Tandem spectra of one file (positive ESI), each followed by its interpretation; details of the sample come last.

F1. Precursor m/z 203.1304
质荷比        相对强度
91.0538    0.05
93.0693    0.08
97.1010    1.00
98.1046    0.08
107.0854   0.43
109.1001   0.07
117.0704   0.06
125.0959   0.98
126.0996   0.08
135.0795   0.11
C10H19O4+; most likely C10H18O4 as [M+H]+. No structure assigned. RT = 16.9 min.
Annotated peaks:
91.0538 = C7H7+
93.0693 = C7H9+
97.1010 = C7H13+
107.0854 = C8H11+
117.0704 = C9H9+
125.0959 = C8H13O+
135.0795 = C9H11O+

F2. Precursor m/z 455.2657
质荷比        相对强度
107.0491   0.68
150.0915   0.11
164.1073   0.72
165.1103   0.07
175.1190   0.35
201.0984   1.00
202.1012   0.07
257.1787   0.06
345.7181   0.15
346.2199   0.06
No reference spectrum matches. Formula: undetermined. By mass alone: 164.1073 C10H14NO+, 150.0915 C9H12NO+, 107.0491 C7H7O+. RT = 13.8 min

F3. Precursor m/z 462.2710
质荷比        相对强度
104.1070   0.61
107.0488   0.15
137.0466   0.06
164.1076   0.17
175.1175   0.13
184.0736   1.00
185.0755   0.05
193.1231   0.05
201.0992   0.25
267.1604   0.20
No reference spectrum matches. Formula: undetermined. By mass alone: 164.1076 C10H14NO+, 104.1070 C5H14NO+. Commonly read as 104.1070 (choline), though other structures fit. RT = 14.6 min

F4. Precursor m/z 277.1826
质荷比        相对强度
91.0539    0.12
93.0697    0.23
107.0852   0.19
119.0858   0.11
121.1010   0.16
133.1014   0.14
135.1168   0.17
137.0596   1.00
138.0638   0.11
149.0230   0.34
C17H25O3+; most likely C17H24O3 as [M+H]+. No structure assigned. RT = 22.9 min.
Annotated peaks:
91.0539 = C7H7+
93.0697 = C7H9+
107.0852 = C8H11+
119.0858 = C9H11+
121.1010 = C9H13+
133.1014 = C10H13+
135.1168 = C10H15+
137.0596 = C8H9O2+
149.0230 = C8H5O3+

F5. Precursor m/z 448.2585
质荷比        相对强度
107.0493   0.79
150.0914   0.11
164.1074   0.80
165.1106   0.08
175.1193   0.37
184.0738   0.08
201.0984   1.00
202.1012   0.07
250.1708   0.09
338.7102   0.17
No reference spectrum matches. Formula: undetermined. By mass alone: 164.1074 C10H14NO+, 150.0914 C9H12NO+, 107.0493 C7H7O+. RT = 13.1 min

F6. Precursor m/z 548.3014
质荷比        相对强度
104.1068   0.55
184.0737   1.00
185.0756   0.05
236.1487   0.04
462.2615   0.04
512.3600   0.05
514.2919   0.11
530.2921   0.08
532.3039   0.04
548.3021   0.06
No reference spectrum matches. Tentative formulas, best first: C26H47NO9P+, score 0.77; C28H42N3O8+, score 0.16. The first would be C26H46NO9P as [M+H]+. Under C26H47NO9P+: fragment formulas: 236.1487 C10H22NO5+, 184.0737 C5H15NO4P+, 104.1068 C5H14NO+. RT = 17.3 min

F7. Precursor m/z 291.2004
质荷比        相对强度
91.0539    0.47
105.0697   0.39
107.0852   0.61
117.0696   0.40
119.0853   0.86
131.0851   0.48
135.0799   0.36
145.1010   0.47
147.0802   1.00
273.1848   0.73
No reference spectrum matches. Formula: undetermined. By mass alone: 91.0539 C7H7+. Commonly read as 91.0539 (benzyl or tropylium), though other structures fit. RT = 19.8 min

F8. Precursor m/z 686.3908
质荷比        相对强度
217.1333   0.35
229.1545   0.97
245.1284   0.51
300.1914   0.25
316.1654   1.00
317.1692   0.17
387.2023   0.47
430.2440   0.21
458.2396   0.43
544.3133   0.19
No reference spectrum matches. Tentative formulas, best first: C33H56N3O12+, score 0.08. RT = 11.7 min

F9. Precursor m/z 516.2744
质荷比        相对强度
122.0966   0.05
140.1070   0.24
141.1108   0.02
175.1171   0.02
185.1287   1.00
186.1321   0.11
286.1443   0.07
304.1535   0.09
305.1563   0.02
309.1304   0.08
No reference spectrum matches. Formula: undetermined. By mass alone: 140.1070 C8H14NO+, 122.0966 C8H12N+. RT = 10.5 min

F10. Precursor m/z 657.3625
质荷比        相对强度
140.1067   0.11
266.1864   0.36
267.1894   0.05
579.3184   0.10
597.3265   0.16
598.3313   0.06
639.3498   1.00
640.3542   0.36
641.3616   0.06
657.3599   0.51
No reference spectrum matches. Tentative formulas, best first: C32H53N2O12+, score 0.55. The first would be C32H52N2O12 as [M+H]+. Under C32H53N2O12+: main product ions: 639.3498 C32H51N2O11+, 597.3265 C31H49O11+, 579.3184 C31H47O10+, 140.1067 C8H14NO+. RT = 8.5 min

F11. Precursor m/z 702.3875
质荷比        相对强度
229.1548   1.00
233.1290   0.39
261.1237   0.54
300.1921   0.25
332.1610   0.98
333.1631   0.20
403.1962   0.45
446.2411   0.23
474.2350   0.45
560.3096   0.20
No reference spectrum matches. Formula: undetermined. RT = 9.7 min

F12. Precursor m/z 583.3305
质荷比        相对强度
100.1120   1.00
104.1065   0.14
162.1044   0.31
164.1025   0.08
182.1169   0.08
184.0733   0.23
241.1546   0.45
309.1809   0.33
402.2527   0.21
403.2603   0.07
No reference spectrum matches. Formula: undetermined. By mass alone: 104.1065 C5H14NO+, 100.1120 C6H14N+. RT = 15.2 min

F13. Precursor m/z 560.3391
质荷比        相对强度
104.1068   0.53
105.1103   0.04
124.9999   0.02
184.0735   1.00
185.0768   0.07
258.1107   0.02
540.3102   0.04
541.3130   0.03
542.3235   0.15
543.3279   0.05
C28H51NO8P+; most likely C28H50NO8P as [M+H]+. No structure assigned. Likely class: Glycerophospholipids. RT = 21.8 min.
Annotated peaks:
104.1068 = C5H14NO+
184.0735 = C5H15NO4P+
542.3235 = C28H49NO7P+

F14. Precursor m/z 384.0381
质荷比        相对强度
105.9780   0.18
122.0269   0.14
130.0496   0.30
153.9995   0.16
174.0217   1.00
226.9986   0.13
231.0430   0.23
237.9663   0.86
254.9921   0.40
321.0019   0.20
Tentative composition C11H18N3O6S3+. RT = 8.3 min.
Annotated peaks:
122.0269 = C3H8NO2S+
130.0496 = C5H8NO3+
153.9995 = C3H8NO2S2+
174.0217 = C6H8NO3S+
226.9986 = C5H11N2O2S3+
231.0430 = C8H11N2O4S+
237.9663 = C6H8NO3S3+
254.9921 = C6H11N2O3S3+
321.0019 = C10H13N2O4S3+
Chance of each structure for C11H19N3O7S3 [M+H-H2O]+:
NC(CCC(=O)NC(CSSSCC(N)C(=O)O)C(=O)O)C(=O)O (in silico) 0.09
NC(CSSSCC(N)C(=O)NC(CCC(=O)O)C(=O)O)C(=O)O (in silico) 0.08
other 0.83

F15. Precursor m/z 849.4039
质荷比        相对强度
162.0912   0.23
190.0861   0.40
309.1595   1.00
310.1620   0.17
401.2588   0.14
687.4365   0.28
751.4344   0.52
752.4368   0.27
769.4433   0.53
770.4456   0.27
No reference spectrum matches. Formula: undetermined. Losses from the precursor: SO3 to 769.4433. RT = 16.3 min

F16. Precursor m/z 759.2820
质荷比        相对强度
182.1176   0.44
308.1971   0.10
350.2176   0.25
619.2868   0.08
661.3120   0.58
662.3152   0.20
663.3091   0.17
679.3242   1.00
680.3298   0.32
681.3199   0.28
C32H48ClN6O11S+; most likely C32H47ClN6O11S as [M+H]+. No structure assigned. Likely class: Carboxylic acids and derivatives. RT = 15.3 min.
Annotated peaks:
182.1176 = C10H16NO2+
661.3120 = C32H46ClN6O7+
679.3242 = C32H48ClN6O8+

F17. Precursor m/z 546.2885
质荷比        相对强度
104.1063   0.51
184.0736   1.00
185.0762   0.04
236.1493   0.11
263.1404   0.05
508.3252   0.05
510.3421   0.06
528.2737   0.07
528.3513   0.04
Tentatively the lipid LPC 18:5;O2 (C26H44NO9P, [M+H]+). RT = 16.5 min.
Annotated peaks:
104.1063 = C5H14NO+
184.0736 = C5H15NO4P+
236.1493 = C10H22NO5+
263.1404 = C12H24O4P+
528.2737 = C26H43NO8P+

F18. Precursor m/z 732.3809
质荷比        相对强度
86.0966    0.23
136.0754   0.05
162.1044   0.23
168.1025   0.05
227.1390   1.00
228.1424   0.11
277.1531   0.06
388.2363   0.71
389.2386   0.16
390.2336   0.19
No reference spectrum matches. Formula: undetermined. By mass alone: 168.1025 C9H14NO2+, 86.0966 C5H12N+. RT = 14.7 min

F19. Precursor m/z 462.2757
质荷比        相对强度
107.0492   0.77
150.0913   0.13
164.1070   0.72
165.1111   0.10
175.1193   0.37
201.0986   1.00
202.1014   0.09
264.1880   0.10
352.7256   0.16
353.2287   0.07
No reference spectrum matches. Formula: undetermined. By mass alone: 164.1070 C10H14NO+, 150.0913 C9H12NO+, 107.0492 C7H7O+. RT = 14.3 min

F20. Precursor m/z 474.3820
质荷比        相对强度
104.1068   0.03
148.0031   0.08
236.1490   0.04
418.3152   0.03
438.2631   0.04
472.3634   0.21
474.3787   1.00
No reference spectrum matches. Formula: undetermined. Losses from the precursor: C4H8 to 418.3152. By mass alone: 104.1068 C5H14NO+. Commonly read as 104.1068 (choline), though other structures fit. RT = 22.3 min

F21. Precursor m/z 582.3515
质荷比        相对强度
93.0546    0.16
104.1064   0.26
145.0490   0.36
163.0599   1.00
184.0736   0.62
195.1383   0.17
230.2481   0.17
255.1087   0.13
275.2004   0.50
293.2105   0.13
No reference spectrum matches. Formula: undetermined. By mass alone: 104.1064 C5H14NO+, 93.0546 C3H9O3+. Commonly read as 104.1064 (choline), though other structures fit. RT = 17.4 min

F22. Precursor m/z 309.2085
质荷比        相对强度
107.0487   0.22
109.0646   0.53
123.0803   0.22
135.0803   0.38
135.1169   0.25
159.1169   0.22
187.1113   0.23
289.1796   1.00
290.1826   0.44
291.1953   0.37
The ion is C18H29O4+. RT = 19.2 min.
Annotated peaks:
107.0487 = C7H7O+
109.0646 = C7H9O+
123.0803 = C8H11O+
135.0803 = C9H11O+
135.1169 = C10H15+
159.1169 = C12H15+
291.1953 = C18H27O3+

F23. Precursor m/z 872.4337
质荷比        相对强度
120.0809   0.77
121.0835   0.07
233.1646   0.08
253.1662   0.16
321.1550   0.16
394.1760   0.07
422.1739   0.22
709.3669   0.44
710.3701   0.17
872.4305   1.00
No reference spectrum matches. Formula: undetermined. By mass alone: 120.0809 C8H10N+. Commonly read as 120.0809 (phenylalanine immonium), though other structures fit. RT = 12.7 min

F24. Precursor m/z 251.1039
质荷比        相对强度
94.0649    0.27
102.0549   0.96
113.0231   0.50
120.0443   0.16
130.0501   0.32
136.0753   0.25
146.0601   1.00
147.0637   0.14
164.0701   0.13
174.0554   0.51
[M+H]+ of C12H14N2O4; a weak lead is methyl 4-(2-aminophenyl)-2-formamido-4-oxobutanoate, COC(=O)C(CC(=O)c1ccccc1N)NC=O or something close to it. Likely class: Carboxylic acids and derivatives. RT = 11.6 min.
Annotated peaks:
94.0649 = C6H8N+
102.0549 = C4H8NO2+
113.0231 = C5H5O3+
120.0443 = C7H6NO+
130.0501 = C5H8NO3+
136.0753 = C8H10NO+
146.0601 = C9H8NO+
164.0701 = C9H10NO2+
174.0554 = C10H8NO2+
Chance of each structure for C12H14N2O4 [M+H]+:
methyl 4-(2-aminophenyl)-2-formamido-4-oxobutanoate, COC(=O)C(CC(=O)c1ccccc1N)NC=O 0.34
other 0.66

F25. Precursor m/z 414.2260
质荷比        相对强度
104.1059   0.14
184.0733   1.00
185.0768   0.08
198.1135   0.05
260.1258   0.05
Tentatively the lipid LPC 9:0;O (C17H36NO8P, [M+H]+). RT = 10.9 min.
Annotated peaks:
184.0733 = C5H15NO4P+
260.1258 = C8H23NO6P+

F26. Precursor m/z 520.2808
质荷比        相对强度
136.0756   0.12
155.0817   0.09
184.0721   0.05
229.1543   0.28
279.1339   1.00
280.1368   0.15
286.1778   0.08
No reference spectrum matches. Formula: undetermined. By mass alone: 155.0817 C7H11N2O2+, 136.0756 C8H10NO+. RT = 8.6 min

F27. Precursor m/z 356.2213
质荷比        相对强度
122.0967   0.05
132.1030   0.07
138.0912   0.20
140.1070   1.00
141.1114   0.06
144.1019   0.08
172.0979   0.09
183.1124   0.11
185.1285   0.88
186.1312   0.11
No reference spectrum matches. Tentative formulas, best first: C17H30N3O5+, score 0.24. By mass alone: 144.1019 C7H14NO2+, 140.1070 C8H14NO+, 138.0912 C8H12NO+, 122.0967 C8H12N+. RT = 9.5 min

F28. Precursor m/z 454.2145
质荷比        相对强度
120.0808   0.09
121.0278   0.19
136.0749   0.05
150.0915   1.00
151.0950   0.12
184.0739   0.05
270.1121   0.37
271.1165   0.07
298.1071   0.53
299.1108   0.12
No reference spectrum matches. Formula: undetermined. By mass alone: 150.0915 C9H12NO+, 120.0808 C8H10N+. RT = 7.9 min

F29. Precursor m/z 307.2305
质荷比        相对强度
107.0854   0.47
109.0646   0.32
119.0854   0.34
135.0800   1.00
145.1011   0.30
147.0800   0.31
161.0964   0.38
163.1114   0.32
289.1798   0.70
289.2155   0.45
C19H31O3+; most likely C19H30O3 as [M+H]+. No structure assigned. RT = 20.1 min.
Annotated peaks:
107.0854 = C8H11+
109.0646 = C7H9O+
119.0854 = C9H11+
135.0800 = C9H11O+
145.1011 = C11H13+
147.0800 = C10H11O+
161.0964 = C11H13O+
163.1114 = C11H15O+
289.2155 = C19H29O2+

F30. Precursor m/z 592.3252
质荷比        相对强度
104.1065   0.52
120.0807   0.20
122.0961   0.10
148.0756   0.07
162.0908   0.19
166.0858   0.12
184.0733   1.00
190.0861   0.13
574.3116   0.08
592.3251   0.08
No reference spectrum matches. Formula: undetermined. By mass alone: 122.0961 C8H12N+, 120.0807 C8H10N+, 104.1065 C5H14NO+. Commonly read as 120.0807 (phenylalanine immonium), 104.1065 (choline), though other structures fit. RT = 17.2 min

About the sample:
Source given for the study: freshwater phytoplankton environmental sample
MS platform: impact
Material: plankton net biomass from pond surface water
Method: C18 reversed-phase, ESI positive, Bruker Impact HD QTOF
Setting: eutrophic fishpond
Extract: 75% methanol in water
Data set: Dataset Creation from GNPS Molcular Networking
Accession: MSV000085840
